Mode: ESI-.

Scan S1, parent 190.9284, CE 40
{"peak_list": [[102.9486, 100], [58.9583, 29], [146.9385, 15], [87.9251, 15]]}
Reads as inorganic or metal-containing ion. RT 10.3 min.

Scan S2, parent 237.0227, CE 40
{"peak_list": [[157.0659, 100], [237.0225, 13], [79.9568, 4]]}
Likely formula C11H10O4S ([M-H]-, ion C11H9O4S-). Likely class: Naphthalenes. RT 10.5 min.
Assigned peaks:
237.0225 C11H9O4S- (precursor)
157.0659 C11H9O- (loss of SO3)
Candidates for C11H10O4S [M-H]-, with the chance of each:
8% 4-hydroxy-3-methylnaphthalene-1-sulfonic acid, Cc1cc(S(=O)(=O)O)c2ccccc2c1O
6% 4-hydroxy-5-methylnaphthalene-1-sulfonic acid, Cc1cccc2c(S(=O)(=O)O)ccc(O)c12
6% 5-hydroxy-6-methylnaphthalene-1-sulfonic acid, Cc1ccc2c(S(=O)(=O)O)cccc2c1O
80% not listed

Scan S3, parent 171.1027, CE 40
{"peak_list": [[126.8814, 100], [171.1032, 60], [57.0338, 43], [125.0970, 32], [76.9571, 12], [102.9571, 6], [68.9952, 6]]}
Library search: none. Formula: undetermined. Losses from the precursor: CH2O2 to 125.0970. The spectrum may be mixed. RT 10.4 min.

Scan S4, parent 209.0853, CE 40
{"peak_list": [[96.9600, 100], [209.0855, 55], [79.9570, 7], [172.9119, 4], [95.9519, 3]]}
Reads as inorganic or metal-containing ion. RT 10.6 min.

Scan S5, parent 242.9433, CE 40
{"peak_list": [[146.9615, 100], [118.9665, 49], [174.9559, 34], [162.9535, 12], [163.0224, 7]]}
Reads as inorganic or metal-containing ion. A better scan would help confirm this. RT 10.2 min.

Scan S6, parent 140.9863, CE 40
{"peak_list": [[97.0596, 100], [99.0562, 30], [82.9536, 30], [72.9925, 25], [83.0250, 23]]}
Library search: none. Formula: undetermined. RT 10.7 min.

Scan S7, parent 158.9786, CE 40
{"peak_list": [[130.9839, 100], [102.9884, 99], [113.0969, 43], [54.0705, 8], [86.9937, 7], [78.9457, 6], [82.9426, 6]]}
Likely magnesium adduct ion: MgC3H3O6-. RT 10.7 min.

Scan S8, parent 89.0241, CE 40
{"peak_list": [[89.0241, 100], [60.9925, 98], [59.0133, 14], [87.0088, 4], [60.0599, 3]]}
[M-H]- of C3H6O3; probably Dihydroxyacetone, O=C(CO)CO or a near isomer. The spectrum may be mixed. RT 10.4 min.
Assigned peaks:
89.0241 C3H5O3- (precursor)
60.9925 CHO3- (loss of C2H4)
59.0133 C2H3O2- (loss of CH2O)
Candidates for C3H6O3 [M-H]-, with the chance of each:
13% Dihydroxyacetone, O=C(CO)CO
13% Lactic acid, CC(O)C(=O)O
7% 3-hydroxypropionic acid, O=C(O)CCO
67% not listed

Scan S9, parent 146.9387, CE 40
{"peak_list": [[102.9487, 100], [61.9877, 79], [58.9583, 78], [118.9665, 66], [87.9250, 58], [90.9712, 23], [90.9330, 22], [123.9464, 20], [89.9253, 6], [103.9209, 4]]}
Reads as inorganic or metal-containing ion. RT 10.3 min.

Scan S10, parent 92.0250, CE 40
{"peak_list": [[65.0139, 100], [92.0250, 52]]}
Likely formula C4H3N3 ([M-H]-, ion C4H2N3-). A better scan would help confirm this. The spectrum may be mixed. RT 10.6 min.
Assigned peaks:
92.0250 C4H2N3- (precursor)
65.0139 C3HN2- (loss of HCN)

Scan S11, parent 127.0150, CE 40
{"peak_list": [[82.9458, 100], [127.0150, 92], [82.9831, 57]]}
Best ion formula, uncertain: C4H3N2O3-. A better scan would help confirm this. The spectrum may be mixed. RT 10.5 min.

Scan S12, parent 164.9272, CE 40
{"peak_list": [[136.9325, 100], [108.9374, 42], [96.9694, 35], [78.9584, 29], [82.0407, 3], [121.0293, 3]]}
Reads as inorganic or metal-containing ion. RT 10.3 min.

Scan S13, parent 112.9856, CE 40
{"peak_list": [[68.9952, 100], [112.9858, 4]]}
[M-H]- of C2HF3O2, probably Trifluoroacetic acid, O=C(O)C(F)(F)F. Likely class: Carboxylic acids and derivatives. RT 10.3 min.
Assigned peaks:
112.9858 C2F3O2- (precursor)
68.9952 CF3- (loss of CO2)
Candidates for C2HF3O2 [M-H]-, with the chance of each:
81% Trifluoroacetic acid, O=C(O)C(F)(F)F
19% not listed

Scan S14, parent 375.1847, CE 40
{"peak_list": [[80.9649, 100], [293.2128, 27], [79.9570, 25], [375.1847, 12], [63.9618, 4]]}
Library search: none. Ranked ion formulas (unconfirmed): C18H31O6S-, score 0.46. RT 10.7 min.

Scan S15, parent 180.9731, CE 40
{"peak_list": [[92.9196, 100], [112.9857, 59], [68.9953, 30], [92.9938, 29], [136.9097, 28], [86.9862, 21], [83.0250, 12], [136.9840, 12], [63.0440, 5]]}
Best ion formula, uncertain: C3HF3NaO4-. This ion alone may not settle the call. RT 10.3 min.
Assigned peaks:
136.9840 C2HF3NaO2- (loss of CO2)
112.9857 C2F3O2- (loss of CHNaO2)
86.9862 CHFNaO2- (loss of C2F2O2)
68.9953 CF3-

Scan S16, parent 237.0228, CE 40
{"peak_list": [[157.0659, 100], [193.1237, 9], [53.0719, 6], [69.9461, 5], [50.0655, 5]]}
Best ion formula, uncertain: C11H9O4S-. A better scan would help confirm this. RT 10.7 min.
Assigned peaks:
157.0659 C11H9O- (loss of SO3)

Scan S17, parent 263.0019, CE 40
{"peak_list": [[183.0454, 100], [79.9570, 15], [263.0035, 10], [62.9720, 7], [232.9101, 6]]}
Likely formula C12H8O5S ([M-H]-, ion C12H7O5S-). RT 10.7 min.
Assigned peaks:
263.0035 C12H7O5S- (precursor)
183.0454 C12H7O2- (loss of SO3)
Candidates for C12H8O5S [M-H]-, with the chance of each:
7% O=S(=O)(O)Oc1ccc2c(c1)oc1ccccc12 (in silico)
5% dibenzofuran-1-yl hydrogen sulfate, O=S(=O)(O)Oc1cccc2oc3ccccc3c12
3% dibenzofuran-4-yl hydrogen sulfate, O=S(=O)(O)Oc1cccc2c1oc1ccccc12 (in silico)
3% dibenzofuran-2-yl hydrogen sulfate, O=S(=O)(O)Oc1ccc2oc3ccccc3c2c1 (in silico)
82% not listed

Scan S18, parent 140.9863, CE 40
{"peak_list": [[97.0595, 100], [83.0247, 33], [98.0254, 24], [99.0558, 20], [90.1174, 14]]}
Best ion formula, uncertain: C2H5O5S-. Much of the strong signal is not assigned to this ion. RT 10.6 min.

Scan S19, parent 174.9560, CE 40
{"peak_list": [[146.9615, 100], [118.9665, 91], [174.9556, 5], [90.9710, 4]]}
Likely calcium adduct ion: CaC3H3O6-. RT 10.3 min.

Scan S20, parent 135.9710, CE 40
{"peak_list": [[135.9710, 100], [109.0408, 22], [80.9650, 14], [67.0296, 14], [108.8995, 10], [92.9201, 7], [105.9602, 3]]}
Likely formula C2H3NO4S ([M-H]-, ion C2H2NO4S-). RT 10.8 min.

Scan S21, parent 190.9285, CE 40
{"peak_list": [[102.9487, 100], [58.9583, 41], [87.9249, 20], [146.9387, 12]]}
Reads as inorganic or metal-containing ion. RT 10.5 min.

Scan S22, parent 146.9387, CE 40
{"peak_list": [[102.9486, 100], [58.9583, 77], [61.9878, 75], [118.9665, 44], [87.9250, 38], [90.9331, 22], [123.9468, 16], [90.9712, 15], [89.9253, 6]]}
Reads as inorganic or metal-containing ion. RT 10.4 min.

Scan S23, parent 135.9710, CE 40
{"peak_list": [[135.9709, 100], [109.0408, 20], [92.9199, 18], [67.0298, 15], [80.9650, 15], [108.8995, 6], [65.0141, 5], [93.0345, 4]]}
Likely formula C2H3NO4S ([M-H]-, ion C2H2NO4S-). RT 10.6 min.

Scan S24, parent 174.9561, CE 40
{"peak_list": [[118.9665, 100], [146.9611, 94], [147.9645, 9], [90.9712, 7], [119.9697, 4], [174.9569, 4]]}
Likely calcium adduct ion: CaC3H3O6-. RT 10.6 min.

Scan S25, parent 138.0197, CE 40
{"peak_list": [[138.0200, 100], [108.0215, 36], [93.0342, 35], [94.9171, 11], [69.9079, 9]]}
Likely formula C6H5NO3 ([M-H]-, ion C6H4NO3-). RT 10.5 min.

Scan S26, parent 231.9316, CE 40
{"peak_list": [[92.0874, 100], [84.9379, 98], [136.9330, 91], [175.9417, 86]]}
Reads as inorganic or metal-containing ion. RT 10.7 min.

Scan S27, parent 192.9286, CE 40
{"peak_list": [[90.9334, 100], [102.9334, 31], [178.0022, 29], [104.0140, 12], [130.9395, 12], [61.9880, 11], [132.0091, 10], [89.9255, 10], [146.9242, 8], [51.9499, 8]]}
Reads as inorganic or metal-containing ion. RT 10.7 min.

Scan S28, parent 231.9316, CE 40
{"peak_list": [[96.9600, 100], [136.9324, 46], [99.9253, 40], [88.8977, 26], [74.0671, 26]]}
Reads as inorganic or metal-containing ion. RT 10.3 min.

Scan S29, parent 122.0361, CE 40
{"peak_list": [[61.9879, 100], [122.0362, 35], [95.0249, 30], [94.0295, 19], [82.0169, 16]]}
Best ion formula, uncertain: C5H4N3O-. May be an in-source fragment. RT 10.3 min.

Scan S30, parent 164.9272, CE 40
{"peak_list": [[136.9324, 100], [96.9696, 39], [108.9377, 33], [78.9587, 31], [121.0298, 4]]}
Reads as inorganic or metal-containing ion. RT 10.6 min.

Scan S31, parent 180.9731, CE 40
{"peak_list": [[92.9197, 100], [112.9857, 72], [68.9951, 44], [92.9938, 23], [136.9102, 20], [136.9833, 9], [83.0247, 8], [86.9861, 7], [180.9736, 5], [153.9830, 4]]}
Reads as inorganic or metal-containing ion. RT 10.7 min.

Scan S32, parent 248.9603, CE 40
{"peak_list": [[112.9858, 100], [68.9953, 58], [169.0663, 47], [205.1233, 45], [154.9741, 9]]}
Reads as inorganic or metal-containing ion. A better scan would help confirm this. RT 10.6 min.

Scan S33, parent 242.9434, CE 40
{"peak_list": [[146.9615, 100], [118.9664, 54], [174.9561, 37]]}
Reads as inorganic or metal-containing ion. RT 10.4 min.

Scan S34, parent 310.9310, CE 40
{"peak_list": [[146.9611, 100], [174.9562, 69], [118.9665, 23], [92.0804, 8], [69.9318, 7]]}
Reads as inorganic or metal-containing ion. A better scan would help confirm this. RT 10.7 min.

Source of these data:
Organism: Canis lupus familiaris
Acquired on: Thermo Q Exactive Orbitrap
Run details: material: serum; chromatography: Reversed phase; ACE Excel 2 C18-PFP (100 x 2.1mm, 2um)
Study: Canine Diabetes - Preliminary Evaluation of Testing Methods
